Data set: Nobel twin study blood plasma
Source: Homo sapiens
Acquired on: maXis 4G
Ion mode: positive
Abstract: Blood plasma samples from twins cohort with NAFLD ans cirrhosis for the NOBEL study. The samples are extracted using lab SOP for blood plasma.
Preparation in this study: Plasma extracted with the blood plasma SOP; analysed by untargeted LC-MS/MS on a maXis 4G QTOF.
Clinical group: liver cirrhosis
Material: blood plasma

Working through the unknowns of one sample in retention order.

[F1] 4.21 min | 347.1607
m/z 347.1611; 100 "precursor" | 231.1129; 29 "C13H15N2O2+" | 216.1037; 26 "C13H14NO2+" | 329.1518; 23 "C18H21N2O4+ loss of H2O" | 212.0937; 21 "C10H14NO4+" | 115.0370; 21 | 233.1305; 15 "C13H17N2O2+" | 226.1102; 15 "C14H14N2O+•" | 305.1475; 15 | 315.1405; 12 | 174.0935; 12 | 136.0761; 11 "C8H10NO+" | 215.1187; 9 "C13H15N2O+" | 118.0641; 9 | 269.1293; 9 "C16H17N2O2+ loss of C2H6O3" | 345.1382; 8 | 190.0874; 8 "C11H12NO2+" | 173.0849; 8 "C11H11NO+•" | 162.0902; 7 | 187.0860; 7 "C11H11N2O+" | 170.0815; 7 "C8H12NO3+" | 188.0746; 6
Which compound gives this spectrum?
C18H23N2O5+; most likely C18H22N2O5 as [M+H]+. No structure assigned. (p = 0.80).
Possible structures for C18H22N2O5 [M+H]+ (probability): 32% CCOC(=O)n1cc(CCNC(C)=O)c2cc(OC)c(C(C)=O)cc21; 4% CCOC(=O)C(Cc1c[nH]c2ccccc12)NC(=O)CCC(=O)OC; 3% CCOC(=O)C(CC)C(=O)OC(NC(C)=O)c1cc2ccccc2[nH]1; 61% not listed

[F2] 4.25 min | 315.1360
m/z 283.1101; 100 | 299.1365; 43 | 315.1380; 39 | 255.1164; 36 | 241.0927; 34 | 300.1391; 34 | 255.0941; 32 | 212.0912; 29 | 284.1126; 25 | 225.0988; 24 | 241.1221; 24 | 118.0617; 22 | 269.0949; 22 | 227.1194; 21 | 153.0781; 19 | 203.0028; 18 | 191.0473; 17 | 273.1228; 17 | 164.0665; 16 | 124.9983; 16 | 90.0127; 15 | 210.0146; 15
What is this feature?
Composition C17H19N2O4+; not identified further. A better scan would help confirm this.

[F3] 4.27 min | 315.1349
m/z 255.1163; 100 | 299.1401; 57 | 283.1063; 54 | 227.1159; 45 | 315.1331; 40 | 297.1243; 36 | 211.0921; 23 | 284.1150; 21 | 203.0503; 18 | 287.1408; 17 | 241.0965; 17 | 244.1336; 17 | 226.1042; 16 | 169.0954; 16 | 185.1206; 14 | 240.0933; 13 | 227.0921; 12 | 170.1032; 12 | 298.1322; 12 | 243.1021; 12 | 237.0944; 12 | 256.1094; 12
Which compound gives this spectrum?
C17H19N2O4+; most likely C17H18N2O4 as [M+H]+. No structure assigned.

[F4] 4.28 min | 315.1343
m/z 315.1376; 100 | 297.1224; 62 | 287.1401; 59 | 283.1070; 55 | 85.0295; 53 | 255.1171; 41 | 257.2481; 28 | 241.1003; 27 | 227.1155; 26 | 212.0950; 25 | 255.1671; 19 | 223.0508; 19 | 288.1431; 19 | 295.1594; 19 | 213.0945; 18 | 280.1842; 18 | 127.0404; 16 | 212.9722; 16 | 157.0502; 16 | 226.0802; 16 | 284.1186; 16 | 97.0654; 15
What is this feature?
Tentative formulas, best first: C17H19N2O4+ (score 0.69, explains 43%). The first would be C17H18N2O4 as [M+H]+. Under C17H19N2O4+: fragment formulas: 297.1224 C17H17N2O3+, 287.1401 C16H19N2O3+, 283.1070 C16H15N2O3+, 157.0502 C7H9O4+, 97.0654 C6H9O+, 85.0295 C4H5O2+. Precursor loses CO to 287.1401, CH4O to 283.1070.

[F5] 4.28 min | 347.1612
m/z 315.1356; 100 "C17H19N2O4+ loss of CH4O" | 283.1102; 62 "C16H15N2O3+ loss of C2H8O2" | 255.1147; 55 "C15H15N2O2+ loss of C3H8O3" | 241.0963; 28 "C14H13N2O2+" | 316.1401; 24 | 237.1019; 20 "C15H13N2O+" | 194.9741; 15 | 227.1193; 14 "C14H15N2O+" | 228.1238; 11 "C11H18NO4+" | 309.7072; 11 | 211.0872; 9 "C13H11N2O+" | 213.1186; 9 | 212.0951; 9 | 123.1193; 9 | 284.1300; 9 "C17H18NO3+ loss of CH5NO2" | 321.8892; 8 | 192.0817; 8 | 194.1088; 8 | 270.1377; 8 | 309.0735; 7 | 125.0952; 7 | 141.0542; 7 "C7H9O3+"
What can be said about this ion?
Tentative composition C18H23N2O5+. A better scan would help confirm this. (p = 0.73)

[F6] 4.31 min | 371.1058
m/z 148.0760; 100 "C9H10NO+" | 371.1047; 77 "precursor" | 143.0945; 11 | 253.1512; 8 | 295.2028; 7 | 167.0543; 6 | 149.0874; 6 | 221.0172; 6 | 225.1891; 6 | 309.1630; 6 | 175.1117; 5 "C12H15O+" | 85.0286; 5 "C4H5O2+" | 341.2303; 5 | 369.1687; 5 | 369.1942; 5 | 80.0302; 5 | 338.9665; 5 | 312.0888; 4 | 331.2157; 4 | 352.9284; 4 | 252.1366; 4 | 147.0646; 4 "C6H11O4+"
Which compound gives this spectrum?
Tentative composition C19H19N2O4S+. A better scan would help confirm this. (p = 0.77)

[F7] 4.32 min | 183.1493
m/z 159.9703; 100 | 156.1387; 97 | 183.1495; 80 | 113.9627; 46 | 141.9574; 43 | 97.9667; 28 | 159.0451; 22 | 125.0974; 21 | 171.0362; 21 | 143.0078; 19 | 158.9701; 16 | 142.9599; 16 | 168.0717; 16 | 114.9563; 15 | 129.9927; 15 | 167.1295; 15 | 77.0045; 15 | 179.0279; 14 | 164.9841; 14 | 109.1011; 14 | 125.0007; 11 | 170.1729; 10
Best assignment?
Composition C10H19N2O+; not identified further. A better scan would help confirm this. Some main peaks are unassigned, so the spectrum may be mixed.

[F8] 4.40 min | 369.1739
m/z 253.1969; 100 | 271.2058; 41 "C19H27O+ loss of H2O4S" | 213.1638; 38 "C16H21+" | 197.1332; 28 "C15H17+" | 351.1648; 25 "C19H27O4S+ loss of H2O" | 254.1998; 24 | 145.1038; 19 | 183.1180; 12 "C14H15+" | 272.2106; 11 | 225.1684; 11 "C14H25S+" | 133.1011; 10 "C10H13+" | 182.1114; 9 | 131.0865; 9 "C10H11+" | 214.1586; 9 | 158.1039; 9 | 159.1152; 7 | 109.1001; 7 | 171.1196; 7 "C10H19S+" | 81.0708; 6 "C6H9+" | 209.1238; 6 | 160.1190; 6 | 302.8340; 6
Annotation?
Composition C19H29O5S+; not identified further. Likely class: Steroids and steroid derivatives. (p = 1.00)

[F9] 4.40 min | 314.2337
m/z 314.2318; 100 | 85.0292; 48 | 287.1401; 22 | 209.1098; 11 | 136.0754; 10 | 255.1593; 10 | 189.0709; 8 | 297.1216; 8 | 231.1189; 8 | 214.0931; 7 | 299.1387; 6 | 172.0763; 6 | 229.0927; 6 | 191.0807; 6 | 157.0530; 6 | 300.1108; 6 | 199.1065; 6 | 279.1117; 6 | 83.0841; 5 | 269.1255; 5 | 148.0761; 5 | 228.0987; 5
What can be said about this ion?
Tentative composition C17H32NO4+.

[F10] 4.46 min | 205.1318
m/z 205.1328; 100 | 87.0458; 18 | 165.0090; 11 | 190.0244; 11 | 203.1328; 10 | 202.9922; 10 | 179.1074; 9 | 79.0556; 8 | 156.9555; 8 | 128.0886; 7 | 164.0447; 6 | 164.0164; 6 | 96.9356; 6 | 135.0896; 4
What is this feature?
Tentative composition C10H18N2NaO+. This ion alone may not settle the call.

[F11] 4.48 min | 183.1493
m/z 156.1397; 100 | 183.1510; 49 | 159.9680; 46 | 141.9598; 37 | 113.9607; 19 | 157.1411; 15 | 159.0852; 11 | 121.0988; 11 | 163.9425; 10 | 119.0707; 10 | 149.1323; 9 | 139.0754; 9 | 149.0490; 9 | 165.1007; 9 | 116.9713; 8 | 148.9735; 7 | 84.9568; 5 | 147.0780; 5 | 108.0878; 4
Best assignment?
C10H19N2O+; most likely C10H18N2O as [M+H]+. No structure assigned.

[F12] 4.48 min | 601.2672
m/z 299.1406; 100 "C17H19N2O3+" | 601.2659; 39 "precursor" | 303.1328; 19 | 225.1001; 12 | 285.1253; 12 "C16H17N2O3+" | 243.1082; 10 "C9H15N4O4+" | 271.1460; 10 "C16H19N2O2+" | 300.1457; 9 | 197.1090; 8 "C13H13N2+" | 212.1324; 7 | 297.1256; 7 "C17H17N2O3+" | 283.1081; 6 "C16H15N2O3+" | 287.1484; 6 | 227.1130; 5 | 241.1246; 5 | 239.1174; 4 "C15H15N2O+" | 303.0821; 4 | 412.1735; 4 | 240.1276; 4 | 331.0706; 4 | 237.1006; 4 | 563.7109; 3
Annotation?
C33H37N4O7+; most likely C33H36N4O7 as [M+H]+. No structure assigned. Likely class: Tetrapyrroles and derivatives. (p = 0.80).
Possible structures for C33H36N4O7 [M+H]+ (probability): 7% C=CC1=C(C)C(=O)NC1=Cc1[nH]c(CC2=C(CCC(=O)O)C3(C)OC4(C=C3N2)NC(=O)C(C=C)=C4C)c(CCC(=O)O)c1C; 5% C=CC1=C(C)C(=Cc2[nH]c(CC3=C(CCC(=O)O)C4(C)OC5(C=C4N3)NC(=O)C(C)=C5C=C)c(CCC(=O)O)c2C)NC1=O; 4% C=CC1=C(C)C(=Cc2[nH]c(Cc3[nH]c(C=C4NC(=O)C(C)=C4C=C)c(C)c3CCC(=O)O)c(CCC(=O)O)c2C)[NH+]([O-])C1=O; 3% C=CC1=C(C)C(=Cc2[nH]c(Cc3[nH]c(C=C4NC(=O)C(C)=C4C=C)c(C)c3CCC(=O)O)c(CCC(=O)O)c2C)N(O)C1=O; 81% not listed

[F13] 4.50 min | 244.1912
m/z 226.1819; 100 "C13H24NO2+ loss of H2O" | 226.2161; 48 | 198.1853; 26 "C12H24NO+ loss of CH2O2" | 121.1065; 14 | 86.0602; 14 "C4H8NO+" | 163.1506; 12 | 181.0987; 10 | 79.0555; 10 "C6H7+" | 95.0868; 10 "C7H11+" | 143.0006; 10 | 93.0729; 10 | 86.9546; 10 | 114.9212; 9 | 164.0618; 9 | 226.8028; 9 | 139.1454; 9 | 165.0965; 9 | 177.0239; 9 | 183.1559; 9 | 186.0025; 9 | 144.0052; 8 | 111.0829; 8
Which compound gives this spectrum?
C13H26NO3+; most likely C13H25NO3 as [M+H]+. No structure assigned. (p = 0.80)

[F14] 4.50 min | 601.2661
m/z 299.1407; 100 "C17H19N2O3+" | 303.1357; 18 "C16H19N2O4+" | 271.1462; 18 "C16H19N2O2+" | 601.2675; 15 "precursor" | 300.1454; 14 | 285.1255; 10 "C16H17N2O3+" | 226.1089; 9 "C11H16NO4+" | 225.1013; 9 | 304.1413; 8 | 599.2900; 6 | 224.0939; 5 "C11H14NO4+" | 240.0927; 5 | 301.1523; 5 "C12H21N4O5+" | 367.0576; 5 "C18H11N2O7+" | 391.1482; 5 "C31H19+" | 204.1883; 4 | 211.1217; 4 | 276.9567; 4 | 297.1051; 4 | 465.1873; 4 | 362.1939; 4 | 109.0998; 4
What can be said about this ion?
Tentative composition C33H37N4O7+. Likely class: Tetrapyrroles and derivatives. (p = 0.55)

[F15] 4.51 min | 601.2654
m/z 299.1399; 100 "C17H19N2O3+" | 599.2581; 48 | 303.1318; 45 "C11H19N4O6+" | 332.9573; 22 | 243.1130; 21 "C14H15N2O2+" | 346.1792; 20 | 186.0946; 18 | 224.0931; 18 "C11H14NO4+" | 369.0972; 18 | 422.8832; 18 | 483.1028; 17 | 294.8732; 16 | 519.1057; 16 | 352.0463; 16 "C18H10NO7+" | 368.1833; 16 "C17H26N3O6+" | 502.1270; 16 | 518.7607; 16 | 253.1004; 15 "C20H13+" | 285.1162; 15 "C20H15NO+•" | 365.0521; 15 "C17H9N4O6+" | 601.2617; 15 | 302.9417; 15
Identity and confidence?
Tentative composition C33H37N4O7+. A better scan would help confirm this. (p = 0.78)

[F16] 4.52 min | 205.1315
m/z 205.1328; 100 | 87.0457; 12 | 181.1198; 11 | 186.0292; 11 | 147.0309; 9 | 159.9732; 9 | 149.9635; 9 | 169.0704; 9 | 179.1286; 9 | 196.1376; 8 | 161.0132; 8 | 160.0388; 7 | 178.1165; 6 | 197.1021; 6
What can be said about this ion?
Tentative composition C10H18N2NaO+. This ion alone may not settle the call.

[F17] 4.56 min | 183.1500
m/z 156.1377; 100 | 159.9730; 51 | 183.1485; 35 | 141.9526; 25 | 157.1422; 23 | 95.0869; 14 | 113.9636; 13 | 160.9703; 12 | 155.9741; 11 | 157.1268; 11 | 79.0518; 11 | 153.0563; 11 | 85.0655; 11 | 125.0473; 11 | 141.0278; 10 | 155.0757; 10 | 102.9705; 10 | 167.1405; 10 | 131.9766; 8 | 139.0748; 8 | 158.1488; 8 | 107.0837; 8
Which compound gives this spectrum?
Tentative composition C10H19N2O+. Some main peaks are unassigned, so the spectrum may be mixed.

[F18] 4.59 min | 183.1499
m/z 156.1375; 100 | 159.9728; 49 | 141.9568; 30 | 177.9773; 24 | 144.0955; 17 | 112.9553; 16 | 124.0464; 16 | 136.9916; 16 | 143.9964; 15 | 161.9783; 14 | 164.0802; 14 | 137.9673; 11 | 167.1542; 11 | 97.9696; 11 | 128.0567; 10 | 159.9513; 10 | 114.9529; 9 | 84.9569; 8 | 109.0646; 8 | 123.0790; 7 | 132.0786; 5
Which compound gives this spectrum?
Composition C10H19N2O+; not identified further. A better scan would help confirm this. Some main peaks are unassigned, so the spectrum may be mixed.

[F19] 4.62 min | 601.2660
m/z 299.1390; 100 "C17H19N2O3+" | 303.1347; 25 "C16H19N2O4+" | 300.1441; 20 | 225.1021; 12 "C14H13N2O+" | 301.1530; 8 | 301.1173; 6 "C16H17N2O4+" | 239.1153; 6 "C10H15N4O3+" | 302.1583; 5 | 285.1227; 5 "C16H17N2O3+" | 257.1300; 5 "C15H17N2O2+" | 599.2446; 4 | 304.1365; 4 | 197.0714; 3 | 254.1427; 3 | 148.0740; 3 | 208.0737; 3 | 184.0698; 3 | 209.1060; 3 | 243.1112; 3 | 601.2686; 3 "precursor" | 228.1236; 3 | 385.2635; 2
Identity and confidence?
C33H37N4O7+; most likely C33H36N4O7 as [M+H]+. No structure assigned. Likely class: Tetrapyrroles and derivatives. (p = 0.89)

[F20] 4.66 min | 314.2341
m/z 314.2344; 100 "precursor" | 85.0286; 30 "C4H5O2+" | 255.1663; 6 | 122.0589; 5 | 136.0752; 5 "C8H10NO+" | 188.0742; 4 | 297.1190; 4 | 195.0935; 3 | 199.1233; 3 | 272.1159; 3 | 189.0998; 3 | 255.1129; 3 | 174.0899; 3 | 287.1394; 3 | 216.0964; 3 | 148.0766; 3 "C9H10NO+" | 172.0748; 3 | 134.0662; 3 | 143.0982; 3 | 277.2175; 3 | 204.1051; 3 | 209.0822; 2
Annotation?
Composition C17H32NO4+; not identified further. A better scan would help confirm this. (p = 0.91)

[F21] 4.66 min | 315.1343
m/z 315.1353; 100 "precursor" | 85.0287; 10 "C4H5O2+" | 273.1229; 5 "C15H17N2O3+ loss of C2H2O" | 227.1174; 4 "C14H15N2O+ loss of C3H4O3" | 162.0906; 4 | 190.0893; 4 | 210.0909; 3 "C14H12NO+" | 243.1128; 3 "C14H15N2O2+ loss of C3H4O2" | 229.1037; 3 | 137.0625; 3 | 203.0618; 3 | 231.1109; 3 | 241.0967; 3 "C14H13N2O2+ loss of C3H6O2" | 254.1032; 3 | 255.1728; 3 | 214.1109; 3 "C13H14N2O+•" | 232.1234; 3 | 186.0923; 3 "C12H12NO+" | 150.0878; 3 | 187.0872; 3 "C11H11N2O+" | 213.1032; 3 "C13H13N2O+" | 216.1018; 3 "C13H14NO2+ loss of C4H5NO2"
Best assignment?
C17H19N2O4+; most likely C17H18N2O4 as [M+H]+. No structure assigned. (p = 0.82)

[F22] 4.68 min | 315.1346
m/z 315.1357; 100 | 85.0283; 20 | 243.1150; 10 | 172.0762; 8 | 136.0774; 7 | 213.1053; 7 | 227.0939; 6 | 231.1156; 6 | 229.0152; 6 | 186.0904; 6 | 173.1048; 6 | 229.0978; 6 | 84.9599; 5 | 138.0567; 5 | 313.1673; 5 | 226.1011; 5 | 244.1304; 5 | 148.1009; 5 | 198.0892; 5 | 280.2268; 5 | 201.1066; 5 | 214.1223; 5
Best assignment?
Tentative composition C17H19N2O4+.
